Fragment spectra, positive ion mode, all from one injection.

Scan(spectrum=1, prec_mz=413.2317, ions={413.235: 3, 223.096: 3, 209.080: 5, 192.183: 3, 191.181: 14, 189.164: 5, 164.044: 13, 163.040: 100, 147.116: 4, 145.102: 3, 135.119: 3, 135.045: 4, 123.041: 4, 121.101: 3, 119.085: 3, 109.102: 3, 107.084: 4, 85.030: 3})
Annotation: Ion formula probably C25H33O5+. A better scan would help confirm this. Observed at 7.2 min.
Fragment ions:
- 413.235: C25H33O5+ (precursor)
- 189.164: C14H21+
- 163.040: C9H7O3+
- 135.045: C8H7O2+

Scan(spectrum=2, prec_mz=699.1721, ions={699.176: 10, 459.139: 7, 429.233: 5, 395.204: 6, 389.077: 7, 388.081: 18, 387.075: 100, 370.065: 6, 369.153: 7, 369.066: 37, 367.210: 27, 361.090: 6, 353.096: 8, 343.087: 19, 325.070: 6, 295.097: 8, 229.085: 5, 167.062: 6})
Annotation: Formula candidates: C29H35N2O16S+ (100% of fragment height). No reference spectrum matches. Observed at 3.8 min.

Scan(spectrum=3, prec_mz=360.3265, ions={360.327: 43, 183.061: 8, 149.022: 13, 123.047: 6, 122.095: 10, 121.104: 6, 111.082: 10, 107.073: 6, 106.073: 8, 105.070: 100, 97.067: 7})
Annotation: Ion formula C24H42NO+; adduct and structure open. A better scan would help confirm this. Observed at 8.8 min.
Fragment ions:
- 360.327: C24H42NO+ (precursor)
- 105.070: C8H9+

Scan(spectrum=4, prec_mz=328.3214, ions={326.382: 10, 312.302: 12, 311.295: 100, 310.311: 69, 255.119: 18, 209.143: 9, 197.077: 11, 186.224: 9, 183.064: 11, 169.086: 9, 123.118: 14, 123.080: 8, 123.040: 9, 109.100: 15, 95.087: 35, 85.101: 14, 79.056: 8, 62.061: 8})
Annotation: [M+H]+ of C20H41NO2; a weak lead is NAE 18:0, CCCCCCCCCCCCCCCCCC(=O)NCCO or something close to it. Class: Organonitrogen compounds. Observed at 8.1 min.
Ranked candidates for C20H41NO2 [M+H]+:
- NAE 18:0, CCCCCCCCCCCCCCCCCC(=O)NCCO 56%
- none of these 44%
Fragment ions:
- 311.295: C20H39O2+ (loss of NH3)
- 310.311: C20H40NO+ (loss of H2O)
- 123.118: C9H15+
- 123.080: C8H11O+
- 85.101: C6H13+

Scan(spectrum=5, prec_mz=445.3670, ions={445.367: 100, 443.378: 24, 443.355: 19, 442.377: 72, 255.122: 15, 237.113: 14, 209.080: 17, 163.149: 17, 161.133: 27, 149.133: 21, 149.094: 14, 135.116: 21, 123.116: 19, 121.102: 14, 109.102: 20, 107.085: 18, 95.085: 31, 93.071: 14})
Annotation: Ion formula probably C29H49O3+. Observed at 8.7 min.

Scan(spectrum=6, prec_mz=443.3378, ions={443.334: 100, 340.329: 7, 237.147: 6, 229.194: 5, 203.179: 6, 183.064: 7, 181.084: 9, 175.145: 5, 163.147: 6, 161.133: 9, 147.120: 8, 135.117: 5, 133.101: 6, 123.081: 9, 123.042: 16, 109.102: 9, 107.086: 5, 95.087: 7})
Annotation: Low-mass fragments fit 161.133 C12H17+, 135.117 C10H15+, 123.081 C8H11O+, 109.102 C8H13+, 107.086 C8H11+. No confident formula. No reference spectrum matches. Observed at 7.3 min.

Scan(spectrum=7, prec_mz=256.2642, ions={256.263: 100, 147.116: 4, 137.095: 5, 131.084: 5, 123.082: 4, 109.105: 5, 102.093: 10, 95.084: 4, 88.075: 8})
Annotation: Ion formula C16H34NO+; adduct and structure open. A better scan would help confirm this. Observed at 7.7 min.

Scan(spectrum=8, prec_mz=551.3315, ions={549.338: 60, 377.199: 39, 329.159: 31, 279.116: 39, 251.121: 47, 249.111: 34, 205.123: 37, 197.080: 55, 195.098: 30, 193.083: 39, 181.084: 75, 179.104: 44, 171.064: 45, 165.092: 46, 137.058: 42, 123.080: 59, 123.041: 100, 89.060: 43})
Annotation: Low-mass fragments fit 165.092 C10H13O2+, 89.060 C4H9O2+. No confident formula. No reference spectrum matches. Observed at 6.9 min.

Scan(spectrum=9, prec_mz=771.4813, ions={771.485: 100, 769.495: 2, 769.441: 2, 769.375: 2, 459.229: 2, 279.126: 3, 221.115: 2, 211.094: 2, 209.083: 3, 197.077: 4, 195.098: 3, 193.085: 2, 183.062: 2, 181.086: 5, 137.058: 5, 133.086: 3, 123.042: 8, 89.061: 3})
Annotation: Low-mass fragments fit 133.086 C6H13O3+, 89.061 C4H9O2+. No confident formula. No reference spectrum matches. Observed at 7.0 min.

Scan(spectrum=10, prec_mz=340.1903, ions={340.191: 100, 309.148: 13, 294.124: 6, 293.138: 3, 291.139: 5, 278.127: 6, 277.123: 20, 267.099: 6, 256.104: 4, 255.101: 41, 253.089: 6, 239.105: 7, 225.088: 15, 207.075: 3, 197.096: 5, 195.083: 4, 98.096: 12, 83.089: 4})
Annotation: Ion formula C21H26NO3+; adduct and structure open. A better scan would help confirm this. Observed at 4.1 min.
Fragment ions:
- 340.191: C21H26NO3+ (precursor)
- 309.148: C20H21O3+ (loss of CH5N)
- 294.124: C19H18O3+•
- 291.139: C20H19O2+ (loss of CH7NO)
- 277.123: C19H17O2+ (loss of C2H9NO)
- 255.101: C16H15O3+ (loss of C5H11N)
- 197.096: C14H13O+
- 98.096: C6H12N+

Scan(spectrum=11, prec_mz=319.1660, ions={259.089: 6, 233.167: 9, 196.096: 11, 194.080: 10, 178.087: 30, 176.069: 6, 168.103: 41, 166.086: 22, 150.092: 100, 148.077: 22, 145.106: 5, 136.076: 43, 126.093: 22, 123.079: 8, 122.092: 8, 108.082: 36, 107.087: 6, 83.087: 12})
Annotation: Ion formula probably C17H23N2O4+. Observed at 4.0 min.
Fragment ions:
- 196.096: C10H14NO3+
- 178.087: C10H12NO2+
- 168.103: C9H14NO2+
- 166.086: C9H12NO2+
- 150.092: C9H12NO+
- 148.077: C9H10NO+
- 136.076: C8H10NO+
- 108.082: C7H10N+
- 107.087: C8H11+

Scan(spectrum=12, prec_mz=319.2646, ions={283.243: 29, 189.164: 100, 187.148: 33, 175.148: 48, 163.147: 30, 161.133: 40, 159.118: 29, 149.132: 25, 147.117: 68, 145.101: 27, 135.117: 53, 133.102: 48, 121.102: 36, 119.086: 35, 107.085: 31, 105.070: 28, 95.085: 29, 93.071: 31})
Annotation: [M+H]+ of C21H34O2; a weak lead is 3alpha-hydroxy-5alpha-pregnan-20-one, CC(=O)C1CCC2C3CCC4CC(O)CCC4(C)C3CCC12C or something close to it. Class: Steroids and steroid derivatives. Observed at 6.3 min.
Ranked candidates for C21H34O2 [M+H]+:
- 3alpha-hydroxy-5alpha-pregnan-20-one, CC(=O)C1CCC2C3CCC4CC(O)CCC4(C)C3CCC12C 26%
- CC(=O)C1CCC2C3CCC4CC(C)(O)CCC4C3CCC12C 6%
- CC(=O)C1CCC2C3CCC4(C)CC(O)CCC4C3CCC12C 4%
- CC=C1CCC2C3CCC4CC(O)CCC4(C)C3C(O)CC12C 3%
- none of these 61%
Fragment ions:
- 283.243: C21H31+ (loss of 2 H2O)
- 189.164: C14H21+
- 187.148: C14H19+
- 175.148: C13H19+
- 161.133: C12H17+
- 159.118: C12H15+
- 149.132: C11H17+
- 147.117: C11H15+
- 145.101: C11H13+
- 135.117: C10H15+
- 133.102: C10H13+
- 121.102: C9H13+
- 119.086: C9H11+
- 107.085: C8H11+
- 105.070: C8H9+
- 95.085: C7H11+

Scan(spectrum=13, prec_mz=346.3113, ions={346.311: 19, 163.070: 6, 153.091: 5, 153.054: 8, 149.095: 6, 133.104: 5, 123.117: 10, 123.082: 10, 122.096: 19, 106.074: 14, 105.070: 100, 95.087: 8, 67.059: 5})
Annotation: Low-mass fragments fit 123.117 C9H15+, 105.070 C8H9+. Formula candidates: C23H40NO+ (31% of fragment height). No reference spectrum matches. Observed at 8.4 min.

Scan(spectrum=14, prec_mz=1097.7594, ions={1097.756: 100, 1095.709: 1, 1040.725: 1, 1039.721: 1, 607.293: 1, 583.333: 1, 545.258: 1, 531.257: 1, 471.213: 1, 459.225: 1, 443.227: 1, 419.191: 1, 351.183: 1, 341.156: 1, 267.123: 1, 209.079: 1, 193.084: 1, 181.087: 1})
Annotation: [M+Na]+ of C57H102N8O11; a weak lead is CCC(C)CC(C)CC(C)CC1NC(=O)C(C(C)C)N(C)C(=O)C(C(C)CC)OC(=O)C(C(C)(C)O)N(C)C(=O)C(CC(C)C)NC(=O)C(C(C)C)N(C)C(=O)C(C(C)CC)NC(=O)C2CCCN2C(=O)CN(C)C1=O or something close to it. Class: Peptidomimetics. Another ion of the same compound would help confirm this. Observed at 8.9 min.
Fragment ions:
- 1097.756: C57H102N8NaO11+ (precursor)
- 1040.725: C56H99N5NaO11+ (loss of CH3N3)
- 607.293: C25H42N7NaO9+•

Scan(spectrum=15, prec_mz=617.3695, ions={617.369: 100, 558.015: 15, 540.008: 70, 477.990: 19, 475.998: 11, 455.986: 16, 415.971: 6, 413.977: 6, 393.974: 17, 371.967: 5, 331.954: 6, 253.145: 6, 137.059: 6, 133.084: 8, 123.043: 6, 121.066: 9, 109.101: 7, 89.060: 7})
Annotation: Low-mass fragments fit 109.101 C8H13+, 89.060 C4H9O2+. No confident formula. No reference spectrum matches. Observed at 6.9 min.

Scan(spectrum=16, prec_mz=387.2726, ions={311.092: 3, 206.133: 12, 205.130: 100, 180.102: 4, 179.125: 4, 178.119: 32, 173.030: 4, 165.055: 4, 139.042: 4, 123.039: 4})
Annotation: Ion formula probably C20H36N4NaO2+. A better scan would help confirm this. Observed at 3.7 min.

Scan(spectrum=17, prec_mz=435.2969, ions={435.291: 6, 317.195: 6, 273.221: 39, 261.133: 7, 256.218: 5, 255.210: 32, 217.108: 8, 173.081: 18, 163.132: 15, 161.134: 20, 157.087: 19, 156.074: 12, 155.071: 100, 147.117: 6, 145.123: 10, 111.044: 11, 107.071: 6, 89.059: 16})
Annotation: Likely Bis[2-(2-butoxyethoxy)ethyl] hexandioate, CCCCOCCOCCOC(=O)CCCCC(=O)OCCOCCOCCCC or a close isomer (C22H42O8, [M+H]+). Observed at 6.5 min.
Ranked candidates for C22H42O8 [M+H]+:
- Bis[2-(2-butoxyethoxy)ethyl] hexandioate, CCCCOCCOCCOC(=O)CCCCC(=O)OCCOCCOCCCC 36%
- bis[2-[2-(2-methylpropoxy)ethoxy]ethyl] hexanedioate, CC(C)COCCOCCOC(=O)CCCCC(=O)OCCOCCOCC(C)C 6%
- bis[2-(2-butoxyethoxy)ethyl] 2-methylpentanedioate, CCCCOCCOCCOC(=O)CCC(C)C(=O)OCCOCCOCCCC 4%
- none of these 54%
Fragment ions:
- 273.221: C19H29O+
- 261.133: C12H21O6+
- 255.210: C19H27+
- 217.108: C10H17O5+
- 173.081: C8H13O4+
- 157.087: C8H13O3+
- 155.071: C8H11O3+
- 147.117: C11H15+
- 145.123: C8H17O2+
- 111.044: C6H7O2+
- 107.071: C4H11O3+
- 89.059: C4H9O2+

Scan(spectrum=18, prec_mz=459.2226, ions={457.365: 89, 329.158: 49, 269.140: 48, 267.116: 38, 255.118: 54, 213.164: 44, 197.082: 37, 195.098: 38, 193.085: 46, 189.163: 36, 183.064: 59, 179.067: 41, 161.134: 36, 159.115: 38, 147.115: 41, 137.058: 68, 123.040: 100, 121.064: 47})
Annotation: No confident formula. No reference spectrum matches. Observed at 7.1 min.

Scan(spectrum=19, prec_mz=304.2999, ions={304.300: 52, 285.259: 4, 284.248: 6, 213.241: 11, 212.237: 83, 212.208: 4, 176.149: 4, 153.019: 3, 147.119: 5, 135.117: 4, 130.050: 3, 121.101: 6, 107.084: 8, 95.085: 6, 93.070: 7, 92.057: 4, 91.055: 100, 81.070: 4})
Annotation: Likely Benzododecinium, CCCCCCCCCCCC[N+](C)(C)Cc1ccccc1 or a close isomer (C21H38N, [M]+). Class: Benzene and substituted derivatives. A better scan would help confirm this. Observed at 6.4 min.
Ranked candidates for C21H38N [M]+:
- Benzododecinium, CCCCCCCCCCCC[N+](C)(C)Cc1ccccc1 90%
- none of these 10%
Fragment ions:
- 304.300: C21H38N+ (precursor)
- 212.237: C14H30N+ (loss of C7H8)
- 135.117: C10H15+
- 121.101: C9H13+
- 93.070: C7H9+
- 91.055: C7H7+

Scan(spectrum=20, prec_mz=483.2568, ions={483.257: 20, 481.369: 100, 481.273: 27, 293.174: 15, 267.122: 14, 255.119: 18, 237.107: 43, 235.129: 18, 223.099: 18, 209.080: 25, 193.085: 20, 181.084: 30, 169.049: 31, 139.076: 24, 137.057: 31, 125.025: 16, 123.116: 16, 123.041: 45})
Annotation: No confident formula. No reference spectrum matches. Observed at 8.9 min.

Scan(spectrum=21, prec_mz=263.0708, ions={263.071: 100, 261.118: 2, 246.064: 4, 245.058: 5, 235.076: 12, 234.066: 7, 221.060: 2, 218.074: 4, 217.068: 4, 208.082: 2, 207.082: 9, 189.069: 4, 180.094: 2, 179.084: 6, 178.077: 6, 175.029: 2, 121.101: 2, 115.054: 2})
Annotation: Neutral losses: CO to 235.076, C2H2O to 221.060. No confident formula. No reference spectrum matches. Observed at 5.5 min.

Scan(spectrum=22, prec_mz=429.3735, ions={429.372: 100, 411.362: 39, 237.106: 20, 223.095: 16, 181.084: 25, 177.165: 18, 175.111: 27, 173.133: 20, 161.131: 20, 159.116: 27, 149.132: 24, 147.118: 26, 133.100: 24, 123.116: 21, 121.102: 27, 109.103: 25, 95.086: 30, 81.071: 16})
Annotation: Ion formula C29H49O2+; adduct and structure open. Observed at 9.3 min.

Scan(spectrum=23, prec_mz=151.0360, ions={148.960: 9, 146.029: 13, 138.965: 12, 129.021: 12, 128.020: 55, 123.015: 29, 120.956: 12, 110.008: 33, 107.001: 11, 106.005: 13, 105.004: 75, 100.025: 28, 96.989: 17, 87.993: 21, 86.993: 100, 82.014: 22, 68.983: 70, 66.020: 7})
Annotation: Probably not a sample metabolite as such: magnesium adduct ion, MgC5H7N2O2+. Observed at 0.2 min.

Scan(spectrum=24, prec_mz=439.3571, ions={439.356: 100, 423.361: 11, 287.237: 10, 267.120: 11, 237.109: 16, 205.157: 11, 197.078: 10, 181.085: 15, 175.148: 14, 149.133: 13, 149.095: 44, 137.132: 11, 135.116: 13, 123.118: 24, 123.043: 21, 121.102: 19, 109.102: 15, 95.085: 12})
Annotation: C30H47O2+; most likely C30H46O2 as [M+H]+. No structure assigned. Observed at 9.0 min.

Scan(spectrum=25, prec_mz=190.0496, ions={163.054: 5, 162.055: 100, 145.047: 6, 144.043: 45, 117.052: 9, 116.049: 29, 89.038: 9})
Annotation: [M+H]+ of C10H7NO3; a weak lead is Kynurenic acid, O=C(O)c1cc(=O)c2ccccc2[nH]1 or something close to it. Class: Quinolines and derivatives. Observed at 1.5 min.
Ranked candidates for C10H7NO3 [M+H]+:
- Kynurenic acid, O=C(O)c1cc(=O)c2ccccc2[nH]1 39%
- 8-hydroxy-2-quinolinecarboxylic acid, O=C(O)c1ccc2cccc(O)c2n1 5%
- none of these 56%
Fragment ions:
- 162.055: C9H8NO2+ (loss of CO)
- 116.049: C8H6N+ (loss of C2H2O3)
- 89.038: C7H5+

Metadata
Organism or sample type: Ceratotherium simum simum
MS platform: maXis
Preparation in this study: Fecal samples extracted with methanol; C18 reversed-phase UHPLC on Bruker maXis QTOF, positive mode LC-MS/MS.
Material: feces
Method: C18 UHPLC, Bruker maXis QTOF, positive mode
Extract: methanol
Project: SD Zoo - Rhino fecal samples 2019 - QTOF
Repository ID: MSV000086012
